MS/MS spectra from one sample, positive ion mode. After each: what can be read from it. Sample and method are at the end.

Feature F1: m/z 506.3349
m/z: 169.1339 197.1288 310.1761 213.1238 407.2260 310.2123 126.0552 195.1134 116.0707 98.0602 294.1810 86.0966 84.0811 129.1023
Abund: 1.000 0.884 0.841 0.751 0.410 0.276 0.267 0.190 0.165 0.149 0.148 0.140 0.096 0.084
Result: Ion formula probably C26H44N5O5+. Observed at 2.2 min.
Annotated peaks: 310.2123 C16H28N3O3+; 310.1761 C15H24N3O4+; 294.1810 C15H24N3O3+; 213.1238 C10H17N2O3+; 197.1288 C10H17N2O2+; 195.1134 C10H15N2O2+; 169.1339 C9H17N2O+; 129.1023 C6H13N2O+; 126.0552 C6H8NO2+; 116.0707 C5H10NO2+; 98.0602 C5H8NO+; 86.0966 C5H12N+; 84.0811 C5H10N+

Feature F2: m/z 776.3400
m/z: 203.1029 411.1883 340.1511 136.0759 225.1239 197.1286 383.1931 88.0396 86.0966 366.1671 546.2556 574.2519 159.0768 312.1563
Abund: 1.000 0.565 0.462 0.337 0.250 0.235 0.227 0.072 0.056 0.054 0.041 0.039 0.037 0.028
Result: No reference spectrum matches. Formula: undetermined. Fragments with one fitting formula: 136.0759 C8H10NO+, 88.0396 C3H6NO2+, 86.0966 C5H12N+. Commonly read as 136.0759 (tyrosine immonium), though other structures fit. Observed at 2.4 min.

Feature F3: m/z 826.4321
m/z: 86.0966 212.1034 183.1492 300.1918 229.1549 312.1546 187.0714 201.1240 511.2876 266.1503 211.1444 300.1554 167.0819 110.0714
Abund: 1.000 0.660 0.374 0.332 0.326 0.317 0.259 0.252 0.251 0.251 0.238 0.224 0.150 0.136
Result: Likely formula C36H59N9O13 ([M+H]+, ion C36H60N9O13+). Observed at 2.4 min.
Annotated peaks: 300.1918 C14H26N3O4+; 300.1554 C13H22N3O5+; 266.1503 C13H20N3O3+; 229.1549 C11H21N2O3+; 212.1034 C9H14N3O3+; 211.1444 C11H19N2O2+; 201.1240 C9H17N2O3+; 187.0714 C7H11N2O4+; 183.1492 C10H19N2O+; 167.0819 C8H11N2O2+; 110.0714 C5H8N3+; 86.0966 C5H12N+

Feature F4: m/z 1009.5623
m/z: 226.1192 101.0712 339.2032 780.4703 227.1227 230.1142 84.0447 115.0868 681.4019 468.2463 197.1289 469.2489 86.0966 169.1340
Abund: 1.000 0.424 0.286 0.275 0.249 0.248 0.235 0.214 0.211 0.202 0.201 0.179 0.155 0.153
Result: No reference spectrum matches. Formula: undetermined. Fragments with one fitting formula: 169.1340 C9H17N2O+, 115.0868 C5H11N2O+, 101.0712 C4H9N2O+, 86.0966 C5H12N+, 84.0447 C4H6NO+. Commonly read as 86.0966 (leucine or isoleucine immonium), 84.0447 (glutamate or glutamine fragment), though other structures fit. Observed at 2.6 min.

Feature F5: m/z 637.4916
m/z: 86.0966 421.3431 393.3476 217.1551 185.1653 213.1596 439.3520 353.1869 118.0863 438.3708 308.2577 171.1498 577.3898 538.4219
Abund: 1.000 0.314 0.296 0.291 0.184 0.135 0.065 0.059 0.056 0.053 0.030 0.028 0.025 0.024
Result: Likely formula C35H64N4O6 ([M+H]+, ion C35H65N4O6+). This ion alone may not settle the call. Observed at 5.7 min.
Annotated peaks: 439.3520 C25H47N2O4+; 438.3708 C25H48N3O3+; 421.3431 C25H45N2O3+; 393.3476 C24H45N2O2+; 217.1551 C10H21N2O3+; 213.1596 C11H21N2O2+; 185.1653 C10H21N2O+; 118.0863 C5H12NO2+; 86.0966 C5H12N+

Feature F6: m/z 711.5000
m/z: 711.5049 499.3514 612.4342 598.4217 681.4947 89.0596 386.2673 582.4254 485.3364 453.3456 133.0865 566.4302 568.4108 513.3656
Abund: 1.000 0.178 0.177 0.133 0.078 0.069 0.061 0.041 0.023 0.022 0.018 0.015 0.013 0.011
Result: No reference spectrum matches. Formula: undetermined. Fragments with one fitting formula: 133.0865 C6H13O3+, 89.0596 C4H9O2+. Commonly read as 89.0596 (polyethylene glycol unit), though other structures fit. Observed at 5.8 min.

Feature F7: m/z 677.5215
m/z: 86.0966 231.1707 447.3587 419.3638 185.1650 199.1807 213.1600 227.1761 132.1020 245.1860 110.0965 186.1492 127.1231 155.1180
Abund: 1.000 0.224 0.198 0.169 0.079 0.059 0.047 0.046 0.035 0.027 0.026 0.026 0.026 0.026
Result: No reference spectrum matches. Candidate ion formulas, none certain: C36H74N2O7P+ (score 0.11, explains 100%). Fragments with one fitting formula: 86.0966 C5H12N+. Commonly read as 86.0966 (leucine or isoleucine immonium), though other structures fit. Observed at 5.8 min.

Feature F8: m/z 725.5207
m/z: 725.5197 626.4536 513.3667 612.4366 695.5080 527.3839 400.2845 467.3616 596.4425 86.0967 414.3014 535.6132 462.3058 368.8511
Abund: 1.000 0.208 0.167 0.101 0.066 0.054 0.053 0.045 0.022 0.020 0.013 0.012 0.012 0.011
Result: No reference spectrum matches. Formula: undetermined. Neutral losses: CH2O to 695.5080. Fragments with one fitting formula: 86.0967 C5H12N+. Observed at 5.9 min.

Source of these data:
Organism: Bacillus subtilis
Acquired on: Q Exactive
Sample: medium: LB
Title: Bacilus subtilis fungus interaction II
Repository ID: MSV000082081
